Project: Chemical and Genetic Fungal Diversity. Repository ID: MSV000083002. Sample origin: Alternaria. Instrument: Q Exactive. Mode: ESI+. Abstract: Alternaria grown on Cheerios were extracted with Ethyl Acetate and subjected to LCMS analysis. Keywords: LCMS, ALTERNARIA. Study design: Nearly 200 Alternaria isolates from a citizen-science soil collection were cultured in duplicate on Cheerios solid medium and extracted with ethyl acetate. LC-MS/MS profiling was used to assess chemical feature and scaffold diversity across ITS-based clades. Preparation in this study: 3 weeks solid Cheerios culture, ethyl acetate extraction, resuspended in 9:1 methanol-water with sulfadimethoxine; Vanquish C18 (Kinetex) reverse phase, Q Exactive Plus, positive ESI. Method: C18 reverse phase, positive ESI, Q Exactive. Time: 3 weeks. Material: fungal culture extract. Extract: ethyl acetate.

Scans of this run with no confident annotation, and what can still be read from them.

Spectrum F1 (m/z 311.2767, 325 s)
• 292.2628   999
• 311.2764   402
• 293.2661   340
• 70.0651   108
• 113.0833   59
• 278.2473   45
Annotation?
The ion is C19H36NO2+. The selected precursor is its M+1 isotope peak. (p = 0.94)

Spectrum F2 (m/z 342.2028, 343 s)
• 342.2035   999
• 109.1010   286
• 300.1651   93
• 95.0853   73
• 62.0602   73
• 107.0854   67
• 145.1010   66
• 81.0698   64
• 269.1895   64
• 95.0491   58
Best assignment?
Tentative composition C19H29NNaO3+. (p = 0.63).
Annotated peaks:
  62.0602 C2H8NO+
  81.0698 C6H9+
  95.0491 C6H7O+
  95.0853 C7H11+
  107.0854 C8H11+
  109.1010 C8H13+
  145.1010 C11H13+
  269.1895 C19H25O+ (loss of H4NNaO2)
  342.2035 precursor

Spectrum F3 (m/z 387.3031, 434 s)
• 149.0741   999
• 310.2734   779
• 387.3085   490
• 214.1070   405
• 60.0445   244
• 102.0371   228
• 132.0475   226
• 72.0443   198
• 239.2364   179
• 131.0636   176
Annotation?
C21H43N2O2S+; most likely C21H42N2O2S as [M+H]+. No structure assigned. (p = 0.79).
Annotated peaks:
  60.0445 C2H6NO+
  72.0443 C3H6NO+
  102.0371 C4H8NS+
  131.0636 C5H11N2S+
  132.0475 C5H10NOS+
  149.0741 C5H13N2OS+
  239.2364 C16H31O+
  310.2734 C19H36NO2+ (loss of C2H7NS)
Candidates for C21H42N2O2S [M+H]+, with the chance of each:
  CCCCCCCCCCCCCCCC(=O)NCCC(=O)NCCS (in silico): 14%
  not listed: 86%

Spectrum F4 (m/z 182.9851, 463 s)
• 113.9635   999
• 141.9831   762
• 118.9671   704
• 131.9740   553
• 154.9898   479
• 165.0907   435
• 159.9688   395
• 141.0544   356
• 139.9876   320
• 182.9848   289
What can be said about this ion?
Likely inorganic or metal-containing ion. A better scan would help confirm this. (p = 0.78)

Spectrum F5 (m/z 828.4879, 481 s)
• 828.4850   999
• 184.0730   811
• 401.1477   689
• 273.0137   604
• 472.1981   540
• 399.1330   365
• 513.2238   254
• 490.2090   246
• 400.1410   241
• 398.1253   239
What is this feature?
Not annotated.

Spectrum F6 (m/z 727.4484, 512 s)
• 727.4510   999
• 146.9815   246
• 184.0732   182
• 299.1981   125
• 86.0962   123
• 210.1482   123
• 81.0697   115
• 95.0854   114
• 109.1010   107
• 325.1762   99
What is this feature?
By mass alone: 109.1010 C8H13+, 95.0854 C7H11+, 86.0962 C5H12N+, 81.0697 C6H9+.

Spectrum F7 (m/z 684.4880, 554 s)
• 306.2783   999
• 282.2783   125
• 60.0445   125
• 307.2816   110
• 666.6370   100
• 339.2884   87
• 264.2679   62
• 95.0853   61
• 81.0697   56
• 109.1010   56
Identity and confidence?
By mass alone: 109.1010 C8H13+, 95.0853 C7H11+, 81.0697 C6H9+, 60.0445 C2H6NO+. Tentative formulas, best first: C34H70NO12+ 0.47.

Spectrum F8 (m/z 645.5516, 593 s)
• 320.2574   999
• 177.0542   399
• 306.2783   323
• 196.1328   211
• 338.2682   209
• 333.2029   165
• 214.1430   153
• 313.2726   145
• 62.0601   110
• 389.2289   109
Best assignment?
By mass alone: 62.0601 C2H8NO+.

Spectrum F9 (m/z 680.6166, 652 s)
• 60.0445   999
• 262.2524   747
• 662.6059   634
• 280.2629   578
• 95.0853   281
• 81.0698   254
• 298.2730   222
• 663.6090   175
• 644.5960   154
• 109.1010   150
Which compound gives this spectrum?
Tentative composition C42H82NO5+. (p = 0.84).
Annotated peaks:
  60.0445 C2H6NO+
  81.0698 C6H9+
  95.0853 C7H11+
  109.1010 C8H13+
  262.2524 C18H32N+
  280.2629 C18H34NO+
  298.2730 C18H36NO2+
  644.5960 C42H78NO3+ (loss of 2 H2O)
  662.6059 C42H80NO4+ (loss of H2O)

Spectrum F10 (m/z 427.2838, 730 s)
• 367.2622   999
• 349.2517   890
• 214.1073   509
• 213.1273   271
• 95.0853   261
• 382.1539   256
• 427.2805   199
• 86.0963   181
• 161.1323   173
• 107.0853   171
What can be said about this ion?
Losses from the precursor: C2H4O2 to 367.2622. By mass alone: 161.1323 C12H17+, 107.0853 C8H11+, 95.0853 C7H11+, 86.0963 C5H12N+. Often a marker: 86.0963 (leucine or isoleucine immonium); isomers are possible.
